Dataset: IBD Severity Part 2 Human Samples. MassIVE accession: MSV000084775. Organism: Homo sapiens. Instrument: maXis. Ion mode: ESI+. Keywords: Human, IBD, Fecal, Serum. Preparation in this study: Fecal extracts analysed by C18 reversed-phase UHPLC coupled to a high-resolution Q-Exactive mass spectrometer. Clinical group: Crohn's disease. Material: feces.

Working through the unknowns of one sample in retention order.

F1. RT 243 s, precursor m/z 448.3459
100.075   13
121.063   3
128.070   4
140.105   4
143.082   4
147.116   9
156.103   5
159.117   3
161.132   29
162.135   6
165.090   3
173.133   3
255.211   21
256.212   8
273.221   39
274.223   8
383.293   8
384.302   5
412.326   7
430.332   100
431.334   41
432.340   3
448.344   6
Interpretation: Composition C27H46NO4+; not identified further. A better scan would help confirm this.

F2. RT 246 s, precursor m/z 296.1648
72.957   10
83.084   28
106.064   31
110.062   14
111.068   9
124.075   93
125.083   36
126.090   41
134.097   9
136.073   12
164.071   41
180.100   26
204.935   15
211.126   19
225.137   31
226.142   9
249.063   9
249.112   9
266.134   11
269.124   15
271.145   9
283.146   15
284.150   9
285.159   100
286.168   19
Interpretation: By mass alone: 126.090 C7H12NO+, 124.075 C7H10NO+, 106.064 C7H8N+, 83.084 C6H11+. No confident formula. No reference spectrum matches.

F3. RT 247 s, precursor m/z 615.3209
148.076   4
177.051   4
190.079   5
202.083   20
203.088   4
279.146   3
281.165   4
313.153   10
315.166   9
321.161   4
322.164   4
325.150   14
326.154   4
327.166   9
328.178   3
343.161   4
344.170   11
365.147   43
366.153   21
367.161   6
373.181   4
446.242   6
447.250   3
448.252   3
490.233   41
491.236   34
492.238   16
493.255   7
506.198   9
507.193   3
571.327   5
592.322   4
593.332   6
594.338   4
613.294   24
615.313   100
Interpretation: Tentatively Urobilinogen, CCC1=C(C)C(Cc2[nH]c(Cc3[nH]c(CC4NC(=O)C(C)=C4CC)c(C)c3CCC(=O)O)c(CCC(=O)O)c2C)NC1=O (C33H44N4O6, [M+Na]+). Class: Tetrapyrroles and derivatives. Confidence 0.60.
Peaks: m/z 148.076 C9H10NO+ | m/z 177.051 C8H10NaO3+ | m/z 190.079 C4H13N3NaO4+ | m/z 202.083 C10H13NNaO2+ | m/z 279.146 C18H19N2O+ | m/z 313.153 C18H21N2O3+ | m/z 315.166 C16H24N2NaO3+ | m/z 325.150 C17H22N2NaO3+ | m/z 327.166 C17H24N2NaO3+ | m/z 343.161 C17H24N2NaO4+ | m/z 344.170 C20H23N3NaO+ | m/z 365.147 C21H21N2O4+ | m/z 367.161 C19H24N2NaO4+ | m/z 373.181 C17H26N4NaO4+ | m/z 491.236 C28H36NaO6+ | m/z 615.313 C33H44N4NaO6+ precursor
Ranked candidates for C33H44N4O6 [M+Na]+: 0.60 Urobilinogen, CCC1=C(C)C(Cc2[nH]c(Cc3[nH]c(CC4NC(=O)C(C)=C4CC)c(C)c3CCC(=O)O)c(CCC(=O)O)c2C)NC1=O | 0.05 CCC1=C(C)C(Cc2[nH]c(Cc3[nH]c(CC4NC(=O)C(CC)=C4C)c(C)c3CCC(=O)O)c(CCC(=O)O)c2C)NC1=O | 0.35 none of these

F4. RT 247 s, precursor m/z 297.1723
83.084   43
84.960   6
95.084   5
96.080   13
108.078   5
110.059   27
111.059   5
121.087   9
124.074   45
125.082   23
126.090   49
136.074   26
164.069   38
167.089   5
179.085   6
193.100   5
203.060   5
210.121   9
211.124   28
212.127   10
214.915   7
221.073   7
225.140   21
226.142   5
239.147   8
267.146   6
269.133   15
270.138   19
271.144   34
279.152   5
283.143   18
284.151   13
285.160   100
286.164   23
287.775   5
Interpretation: By mass alone: 110.059 C6H8NO+, 96.080 C6H10N+, 83.084 C6H11+. No confident formula. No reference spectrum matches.

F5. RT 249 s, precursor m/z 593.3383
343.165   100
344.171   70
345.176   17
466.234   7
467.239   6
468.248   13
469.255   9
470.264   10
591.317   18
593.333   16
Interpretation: C33H45N4O6+; most likely C33H44N4O6 as [M+H]+. No structure assigned. Class: Tetrapyrroles and derivatives. Confidence 0.88.
Peaks: m/z 343.165 C22H21N3O+• | m/z 344.171 C19H24N2O4+• | m/z 466.234 C31H32NO3+ | m/z 467.239 C28H35O6+ | m/z 469.255 C28H37O6+ | m/z 593.333 C33H45N4O6+ precursor
Ranked candidates for C33H44N4O6 [M+H]+: 0.12 CCC1=C(C)C(=O)NC1CC1=NC(=Cc2[nH]c(CC3NC(=O)C(CC)C3C)c(C)c2CCC(=O)O)C(CCC(=O)O)=C1C (in silico) | 0.04 CCC=C(C)C(Cc1[nH]c(C=C2N=C(CC3NC(=O)C(C)=C3CC)C(C)=C2CCC(=O)O)c(CCC(=O)O)c1C)NC=O | 0.84 none of these

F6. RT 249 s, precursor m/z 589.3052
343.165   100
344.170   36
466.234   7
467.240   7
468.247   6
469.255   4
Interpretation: Tentatively C=CC1=C(C)C(CC2=NC(=Cc3[nH]c(CC4NC(=O)C(C)=C4CC)c(C)c3CCC(=O)O)C(CCC(=O)O)=C2C)NC1=O (C33H40N4O6, [M+H]+). Class: Tetrapyrroles and derivatives. Confidence 0.55.
Peaks: m/z 343.165 C22H21N3O+• | m/z 466.234 C31H32NO3+ | m/z 468.247 C26H34N3O5+
Ranked candidates for C33H40N4O6 [M+H]+: 0.55 C=CC1=C(C)C(CC2=NC(=Cc3[nH]c(CC4NC(=O)C(C)=C4CC)c(C)c3CCC(=O)O)C(CCC(=O)O)=C2C)NC1=O | 0.45 none of these

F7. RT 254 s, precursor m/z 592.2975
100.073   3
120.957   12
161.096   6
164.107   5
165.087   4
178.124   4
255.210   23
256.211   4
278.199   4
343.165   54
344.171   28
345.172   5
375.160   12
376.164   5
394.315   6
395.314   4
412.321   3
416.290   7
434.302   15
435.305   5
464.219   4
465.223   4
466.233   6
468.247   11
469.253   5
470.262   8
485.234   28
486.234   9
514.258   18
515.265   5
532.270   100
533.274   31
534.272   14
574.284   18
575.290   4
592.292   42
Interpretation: C29H47NNaO8S+; most likely C29H47NO8S as [M+Na]+. No structure assigned. Class: Steroids and steroid derivatives. This ion alone may not settle the call. Confidence 0.89.
Peaks: m/z 161.096 C11H13O+ | m/z 164.107 C10H14NO+ | m/z 255.210 C19H27+ | m/z 344.171 C13H30NO7S+ | m/z 375.160 C21H27O4S+ | m/z 515.265 C26H43O8S+ (C3H4NNa lost) | m/z 532.270 C29H42NO6S+ (H5NaO2 lost) | m/z 592.292 C29H47NNaO8S+ precursor

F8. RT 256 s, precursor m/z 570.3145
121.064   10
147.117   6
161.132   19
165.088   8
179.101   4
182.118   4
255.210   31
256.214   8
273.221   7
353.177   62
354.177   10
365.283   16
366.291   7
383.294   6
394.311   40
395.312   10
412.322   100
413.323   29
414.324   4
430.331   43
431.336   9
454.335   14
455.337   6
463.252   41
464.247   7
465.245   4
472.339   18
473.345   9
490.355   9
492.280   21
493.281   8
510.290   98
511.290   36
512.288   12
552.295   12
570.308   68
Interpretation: C29H48NO8S+; most likely C29H47NO8S as [M+H]+. No structure assigned.

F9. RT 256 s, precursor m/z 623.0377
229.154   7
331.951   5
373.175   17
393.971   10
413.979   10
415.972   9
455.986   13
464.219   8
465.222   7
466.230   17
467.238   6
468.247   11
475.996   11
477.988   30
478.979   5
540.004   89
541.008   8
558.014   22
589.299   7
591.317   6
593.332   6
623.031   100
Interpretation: Reads as inorganic or metal-containing ion. A better scan would help confirm this. Confidence 0.78.

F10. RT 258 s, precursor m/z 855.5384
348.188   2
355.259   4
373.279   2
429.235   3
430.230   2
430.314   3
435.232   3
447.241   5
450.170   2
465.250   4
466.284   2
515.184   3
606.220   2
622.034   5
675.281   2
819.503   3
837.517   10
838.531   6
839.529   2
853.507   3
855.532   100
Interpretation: Losses from the precursor: H2O to 837.517, 2 H2O to 819.503. No confident formula. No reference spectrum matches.

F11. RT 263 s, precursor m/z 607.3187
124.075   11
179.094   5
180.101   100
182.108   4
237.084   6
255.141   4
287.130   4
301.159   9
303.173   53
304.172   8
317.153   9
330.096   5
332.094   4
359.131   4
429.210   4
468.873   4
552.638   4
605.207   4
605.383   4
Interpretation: Ion formula probably C33H43N4O7+. Confidence 0.72.
Peaks: m/z 124.075 C7H10NO+ | m/z 180.101 C10H14NO2+ | m/z 303.173 C22H23O+ | m/z 317.153 C22H21O2+ | m/z 330.096 C17H16NO6+ | m/z 359.131 C17H19N4O5+ | m/z 429.210 C22H29N4O5+

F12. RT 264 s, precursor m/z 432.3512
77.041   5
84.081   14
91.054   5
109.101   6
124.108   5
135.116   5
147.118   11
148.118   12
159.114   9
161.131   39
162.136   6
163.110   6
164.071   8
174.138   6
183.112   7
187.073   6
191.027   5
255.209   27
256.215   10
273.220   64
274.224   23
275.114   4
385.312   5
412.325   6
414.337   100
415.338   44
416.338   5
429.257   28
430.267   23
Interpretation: Composition C27H46NO3+; not identified further. A better scan would help confirm this.

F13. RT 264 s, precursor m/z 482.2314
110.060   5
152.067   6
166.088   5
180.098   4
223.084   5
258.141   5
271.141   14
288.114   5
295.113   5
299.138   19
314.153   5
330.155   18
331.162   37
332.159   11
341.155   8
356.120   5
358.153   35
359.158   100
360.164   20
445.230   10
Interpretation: C26H32N3O6+; most likely C26H31N3O6 as [M+H]+. No structure assigned. Class: Tetrapyrroles and derivatives. Confidence 0.76.
Peaks: m/z 223.084 C14H11N2O+ | m/z 299.138 C20H17N3+• | m/z 330.155 C18H22N2O4+• | m/z 331.162 C18H23N2O4+ | m/z 332.159 C17H22N3O4+ | m/z 356.120 C18H18N3O5+ | m/z 358.153 C24H22O3+• | m/z 359.158 C19H23N2O5+

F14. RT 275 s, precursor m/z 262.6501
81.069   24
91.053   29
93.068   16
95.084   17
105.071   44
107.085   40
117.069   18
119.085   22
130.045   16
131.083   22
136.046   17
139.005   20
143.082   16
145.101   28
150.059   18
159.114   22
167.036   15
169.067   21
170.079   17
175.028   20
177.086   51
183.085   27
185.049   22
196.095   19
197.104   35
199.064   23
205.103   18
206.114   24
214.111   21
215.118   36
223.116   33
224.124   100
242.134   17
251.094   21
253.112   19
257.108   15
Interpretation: No confident formula. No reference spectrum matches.

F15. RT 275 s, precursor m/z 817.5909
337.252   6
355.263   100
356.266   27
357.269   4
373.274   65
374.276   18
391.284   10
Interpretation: Composition C48H81O10+; not identified further. A better scan would help confirm this.
